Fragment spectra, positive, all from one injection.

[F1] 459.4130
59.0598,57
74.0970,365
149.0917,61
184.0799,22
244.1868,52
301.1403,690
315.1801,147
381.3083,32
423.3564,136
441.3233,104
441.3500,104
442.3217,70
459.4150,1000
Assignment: Low-mass fragments fit 149.0917 C5H13N2O3+, 74.0970 C4H12N+, 59.0598 C2H7N2+. Formula: undetermined. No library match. It comes off at 3.1 min.

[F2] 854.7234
365.3180,153 (C27H41+)
383.3291,379 (C27H43O+)
401.3370,418
419.3534,708
436.3779,703 (C27H50NO3+)
454.4001,37
464.3180,36 (C30H42NO3+)
464.3468,32
464.3691,24
588.3365,36
636.2946,23
671.4753,107
717.4439,27
742.3674,138
780.4210,49
794.4811,25
795.4462,30
795.4862,256
796.5181,42
798.4020,28
798.4584,28
810.4933,47
836.5019,25
836.5398,109
837.7029,49
854.7247,1000 (C54H96NO6+ precursor)
Assignment: Ion C54H96NO6+, likely [2M+NH4]+ of C27H46O3; structure open. Another ion of the same compound would help confirm this. Estimated probability 0.81. It comes off at 3.6 min.

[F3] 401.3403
59.0629,31
88.1117,13
97.1024,14
121.0993,16
123.1172,13
133.1025,13
135.1172,20
145.0986,14
149.0968,14
161.1317,36 (C12H17+)
177.1267,11
187.1441,16
197.1269,30
199.1523,24
213.1577,13
247.2340,36
253.2008,27
275.2021,19
275.2375,86 (C19H31O+)
289.2607,15
292.2700,32
292.2812,15
296.9422,15
299.2707,20
309.2164,10
312.2924,33
327.2231,16
365.3165,81
366.2978,32
383.3279,502 (C27H43O+ (H2O lost))
384.3339,11
401.3424,1000 (C27H45O2+ precursor)
Assignment: Ion C27H45O2+, likely [M+H]+ of C27H44O2; structure open. Likely class: Steroids and steroid derivatives. Estimated probability 0.87. It comes off at 3.1 min.
Ranked candidates for C27H44O2 [M+H]+: alfacalcidol, C=C1C(=CC=C2CCCC3(C)C2CCC3C(C)CCCC(C)C)CC(O)CC1O, p=0.25 | cholesta-5,7-dien-3beta,25-diol, CC(CCCC(C)(C)O)C1CCC2C3=CC=C4CC(O)CCC4(C)C3CCC21C, p=0.12 | Cholesta-5,7-diene-1,3-diol, CC(C)CCCC(C)C1CCC2C3=CC=C4CC(O)CC(O)C4(C)C3CCC21C, p=0.08 | none of these, p=0.55

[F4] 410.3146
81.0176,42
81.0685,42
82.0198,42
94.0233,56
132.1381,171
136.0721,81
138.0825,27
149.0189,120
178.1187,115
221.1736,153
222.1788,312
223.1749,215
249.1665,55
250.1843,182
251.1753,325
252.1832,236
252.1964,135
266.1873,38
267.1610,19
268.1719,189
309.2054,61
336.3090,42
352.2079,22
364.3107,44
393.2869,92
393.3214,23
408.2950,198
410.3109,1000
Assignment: Neutral losses: NH3 to 393.2869, CH2O2 to 364.3107. Low-mass fragments fit 132.1381 C7H18NO+. Formula: undetermined. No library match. It comes off at 3.0 min.

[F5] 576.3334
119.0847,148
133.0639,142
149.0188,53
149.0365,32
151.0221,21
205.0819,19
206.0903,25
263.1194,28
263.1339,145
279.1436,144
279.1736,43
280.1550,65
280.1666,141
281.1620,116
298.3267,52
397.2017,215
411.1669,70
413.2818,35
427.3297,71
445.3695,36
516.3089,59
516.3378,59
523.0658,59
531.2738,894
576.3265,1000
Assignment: Neutral losses: C2H7N to 531.2738. Low-mass fragments fit 119.0847 C9H11+. Formula: undetermined. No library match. It comes off at 3.1 min.

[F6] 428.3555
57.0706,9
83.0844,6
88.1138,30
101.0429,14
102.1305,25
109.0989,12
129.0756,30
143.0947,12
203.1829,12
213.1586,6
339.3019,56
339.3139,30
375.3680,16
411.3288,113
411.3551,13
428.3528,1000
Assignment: Neutral losses: NH3 to 411.3288. Low-mass fragments fit 57.0706 C4H9+. Formula: undetermined. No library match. It comes off at 3.1 min.

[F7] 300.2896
57.0719,44
69.0712,31
81.0711,36
88.1155,49
95.0861,39
97.0676,41
109.0964,34
111.0807,34
111.1126,48
121.0994,50
130.9380,40
135.1173,50 (C10H15+)
139.1085,84
149.1321,87 (C11H17+)
151.1489,33
163.1478,71 (C12H19+)
167.1450,83
171.1346,38
177.1648,50
181.1586,46
185.1459,44
186.9977,39
195.1707,40
209.1960,52
213.1802,32
227.2094,58
240.0060,61
247.2377,180
247.2587,31
265.2512,425 (C18H33O+ (H2O + NH3 lost))
282.2876,33
283.1433,36
283.1736,61
283.1974,76
283.2618,1000 (C18H35O2+ (NH3 lost))
300.2856,270
Assignment: Best ion formula, uncertain: C18H38NO2+. Another ion of the same compound would help confirm this. Estimated probability 0.78. It comes off at 3.1 min.

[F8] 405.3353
59.0642,119
109.1013,60 (C8H13+)
121.0649,94 (C8H9O+)
122.1061,32
145.0999,52 (C11H13+)
195.1196,120
287.2705,97
323.2231,205
327.3015,78
345.2239,27
345.3196,53
369.3316,82
387.3229,1000 (C26H43O2+ (H2O lost))
387.3517,56
387.3711,84
388.1952,113
Assignment: Best ion formula, uncertain: C26H45O3+. Estimated probability 0.65. It comes off at 3.1 min.
Ranked candidates for C26H44O3 [M+H]+: CC(C)CCCC(C)C1CCC2C3CCC(=O)C(C)(CCC(=O)O)C3CCC12C, p=0.13 | COC(=O)CCC(C)C1CCC2C3CCCC4CC(O)CCC4(C)C3CCC12C, p=0.07 | CCOC(=O)CCC(C)C1CCC2C3CCC4CC(O)CCC4(C)C3CCC12C, p=0.05 | none of these, p=0.75

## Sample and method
Organism: Homo sapiens
Treatment: BSA-oleic acid
Method: positive mode QTOF
Genotype: scrambled control
Medium: delipidated serum DMEM
Time: 24 hours
Dose: 200 uM
Strain: HuH-7_Lok
Material: cells
Data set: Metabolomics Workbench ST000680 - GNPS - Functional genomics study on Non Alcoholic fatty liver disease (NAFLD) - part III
